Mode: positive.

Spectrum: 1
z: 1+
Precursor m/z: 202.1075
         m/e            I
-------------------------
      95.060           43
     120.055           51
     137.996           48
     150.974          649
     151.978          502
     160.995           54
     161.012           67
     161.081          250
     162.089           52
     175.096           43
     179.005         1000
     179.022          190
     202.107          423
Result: Composition C10H12N5+; not identified further. Another ion of the same compound would help confirm this. Much of the strong signal is not assigned to this ion. Observed at 0.5 min.

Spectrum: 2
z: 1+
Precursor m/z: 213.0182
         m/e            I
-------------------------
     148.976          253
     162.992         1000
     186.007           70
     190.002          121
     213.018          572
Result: Probably not a sample metabolite as such: iron adduct ion, FeC6H11N3O2+. Confidence 0.88. Observed at 0.5 min.

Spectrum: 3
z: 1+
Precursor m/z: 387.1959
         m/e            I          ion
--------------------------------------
      83.085           28     C6H11+
      87.044           30    C4H7O2+
     125.132           27     C9H17+
     149.880           24
     155.142           27   C10H19O+
     172.039           21
     185.153           53  C11H21O2+
     215.050           44 C7H12NaO6+
     297.165           77 C14H26NaO5+
     327.176          524 C15H28NaO6+
     357.185          196 C16H30NaO7+
     387.196         1000  precursor
Result: Best ion formula, uncertain: C17H32NaO8+. Confidence 0.70. Observed at 0.5 min.

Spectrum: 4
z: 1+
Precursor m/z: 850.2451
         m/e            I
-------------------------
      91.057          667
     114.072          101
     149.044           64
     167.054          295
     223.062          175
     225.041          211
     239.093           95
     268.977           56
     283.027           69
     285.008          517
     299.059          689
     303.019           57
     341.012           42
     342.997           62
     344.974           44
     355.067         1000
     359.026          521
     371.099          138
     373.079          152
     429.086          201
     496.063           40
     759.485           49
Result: Reads as siloxane background ion. Confidence 0.95. Observed at 0.6 min.

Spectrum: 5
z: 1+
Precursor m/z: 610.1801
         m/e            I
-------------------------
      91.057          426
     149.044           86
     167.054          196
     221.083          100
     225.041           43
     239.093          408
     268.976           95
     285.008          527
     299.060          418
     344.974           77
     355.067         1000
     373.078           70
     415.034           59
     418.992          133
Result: Reads as siloxane background ion. Confidence 0.95. Observed at 0.6 min.

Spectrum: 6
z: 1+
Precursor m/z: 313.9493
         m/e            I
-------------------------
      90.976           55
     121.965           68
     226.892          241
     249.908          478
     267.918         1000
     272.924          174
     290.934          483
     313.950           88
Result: Reads as inorganic or metal-containing ion. Confidence 0.80. Observed at 0.6 min.

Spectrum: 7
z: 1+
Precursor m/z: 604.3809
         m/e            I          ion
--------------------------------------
      87.044          363    C4H7O2+
     121.064          163     C8H9O+
     163.074          110  C10H11O2+
     177.126         1000   C12H17O+
     207.100          602  C12H15O3+
     219.137           76  C14H19O2+
     263.162          662  C16H23O3+
Result: [M+NH4]+ of C34H50O8, probably Cc1cc(CCC(=O)OCCOCCOCCOC(=O)CCc2cc(C)c(O)c(C(C)(C)C)c2)cc(C(C)(C)C)c1O. Class: Benzene and substituted derivatives. Confidence 0.85. Observed at 0.6 min.
Chance of each structure for C34H50O8 [M+NH4]+: Cc1cc(CCC(=O)OCCOCCOCCOC(=O)CCc2cc(C)c(O)c(C(C)(C)C)c2)cc(C(C)(C)C)c1O, p=0.85; other, p=0.15

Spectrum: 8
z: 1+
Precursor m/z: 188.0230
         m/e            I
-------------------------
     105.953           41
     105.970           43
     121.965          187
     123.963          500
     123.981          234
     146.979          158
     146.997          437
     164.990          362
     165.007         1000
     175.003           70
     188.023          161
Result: Probably not a sample metabolite as such: iron adduct ion, FeC5H12N2O2+. Confidence 0.81. Observed at 0.6 min.

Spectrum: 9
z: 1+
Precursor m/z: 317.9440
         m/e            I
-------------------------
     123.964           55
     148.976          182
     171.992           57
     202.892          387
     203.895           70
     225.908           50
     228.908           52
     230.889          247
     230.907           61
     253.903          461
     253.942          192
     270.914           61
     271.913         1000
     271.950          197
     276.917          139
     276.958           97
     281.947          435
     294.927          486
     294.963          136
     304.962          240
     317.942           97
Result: Reads as inorganic or metal-containing ion. Confidence 0.80. Observed at 0.7 min.

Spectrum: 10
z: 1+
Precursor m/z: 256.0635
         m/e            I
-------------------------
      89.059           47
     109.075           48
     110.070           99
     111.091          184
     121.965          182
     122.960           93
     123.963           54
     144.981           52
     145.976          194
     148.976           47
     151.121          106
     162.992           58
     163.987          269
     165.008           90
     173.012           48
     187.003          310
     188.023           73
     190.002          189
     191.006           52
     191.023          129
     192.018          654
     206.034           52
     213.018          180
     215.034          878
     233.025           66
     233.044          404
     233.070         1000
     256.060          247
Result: No confident match or formula. Observed at 0.7 min.

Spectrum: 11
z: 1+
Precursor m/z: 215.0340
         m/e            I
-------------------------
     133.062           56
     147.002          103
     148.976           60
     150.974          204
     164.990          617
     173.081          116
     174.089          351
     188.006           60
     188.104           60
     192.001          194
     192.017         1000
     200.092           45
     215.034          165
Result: Probably not a sample metabolite as such: iron adduct ion, FeC6H13N3O2+. Confidence 0.58. Observed at 0.7 min.

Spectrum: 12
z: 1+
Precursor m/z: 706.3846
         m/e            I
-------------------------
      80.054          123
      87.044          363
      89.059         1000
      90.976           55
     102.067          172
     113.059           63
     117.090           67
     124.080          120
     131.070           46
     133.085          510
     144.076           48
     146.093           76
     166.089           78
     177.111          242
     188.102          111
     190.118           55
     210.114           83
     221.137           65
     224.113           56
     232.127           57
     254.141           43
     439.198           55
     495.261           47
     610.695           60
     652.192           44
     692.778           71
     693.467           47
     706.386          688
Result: No annotation. Observed at 0.7 min.

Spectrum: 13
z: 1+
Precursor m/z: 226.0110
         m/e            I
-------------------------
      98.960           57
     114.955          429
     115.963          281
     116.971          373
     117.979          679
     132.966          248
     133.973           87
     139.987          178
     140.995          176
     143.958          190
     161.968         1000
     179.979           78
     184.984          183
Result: Reads as inorganic or metal-containing ion. Confidence 0.80. Observed at 0.8 min.

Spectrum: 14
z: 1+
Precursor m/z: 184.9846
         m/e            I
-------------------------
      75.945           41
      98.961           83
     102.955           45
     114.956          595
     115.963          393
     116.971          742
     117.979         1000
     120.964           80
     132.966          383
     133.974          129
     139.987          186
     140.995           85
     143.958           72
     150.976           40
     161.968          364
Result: Reads as inorganic or metal-containing ion. Confidence 0.80. Observed at 0.8 min.

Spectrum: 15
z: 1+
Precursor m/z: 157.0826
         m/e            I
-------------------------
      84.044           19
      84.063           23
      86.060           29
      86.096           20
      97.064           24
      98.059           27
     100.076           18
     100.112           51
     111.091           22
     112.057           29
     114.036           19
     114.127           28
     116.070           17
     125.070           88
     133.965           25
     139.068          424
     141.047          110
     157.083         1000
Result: Unknown. Observed at 0.8 min.

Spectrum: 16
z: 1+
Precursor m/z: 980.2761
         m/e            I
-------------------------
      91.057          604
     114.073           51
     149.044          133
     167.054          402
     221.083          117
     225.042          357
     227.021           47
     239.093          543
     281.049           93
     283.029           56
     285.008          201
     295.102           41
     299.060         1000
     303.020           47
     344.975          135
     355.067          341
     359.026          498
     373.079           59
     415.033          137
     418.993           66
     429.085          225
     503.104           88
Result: Reads as siloxane background ion. Confidence 0.95. Observed at 0.8 min.

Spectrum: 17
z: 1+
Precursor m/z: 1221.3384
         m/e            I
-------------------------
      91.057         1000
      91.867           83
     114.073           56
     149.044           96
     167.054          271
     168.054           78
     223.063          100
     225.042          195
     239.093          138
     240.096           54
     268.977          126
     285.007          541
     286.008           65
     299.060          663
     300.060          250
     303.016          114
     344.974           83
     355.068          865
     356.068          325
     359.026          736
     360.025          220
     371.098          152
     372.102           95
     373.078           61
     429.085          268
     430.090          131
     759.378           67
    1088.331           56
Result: Reads as siloxane background ion. Confidence 0.95. Observed at 0.8 min.

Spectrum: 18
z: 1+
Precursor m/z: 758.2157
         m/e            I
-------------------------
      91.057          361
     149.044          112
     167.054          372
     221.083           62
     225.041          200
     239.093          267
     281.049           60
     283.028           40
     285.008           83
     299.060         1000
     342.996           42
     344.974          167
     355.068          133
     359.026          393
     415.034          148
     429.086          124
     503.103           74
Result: Reads as siloxane background ion. Confidence 0.95. Observed at 0.8 min.

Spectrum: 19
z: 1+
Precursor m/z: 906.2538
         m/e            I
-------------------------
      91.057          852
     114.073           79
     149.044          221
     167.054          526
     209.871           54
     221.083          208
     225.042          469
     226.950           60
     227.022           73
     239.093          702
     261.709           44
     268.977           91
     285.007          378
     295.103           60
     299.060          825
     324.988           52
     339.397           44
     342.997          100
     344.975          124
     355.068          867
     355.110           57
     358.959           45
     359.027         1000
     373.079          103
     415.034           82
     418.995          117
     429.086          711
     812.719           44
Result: Reads as siloxane background ion. Confidence 0.95. Observed at 0.8 min.

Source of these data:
Instrument: Q Exactive
Run details: run type: blank
Project: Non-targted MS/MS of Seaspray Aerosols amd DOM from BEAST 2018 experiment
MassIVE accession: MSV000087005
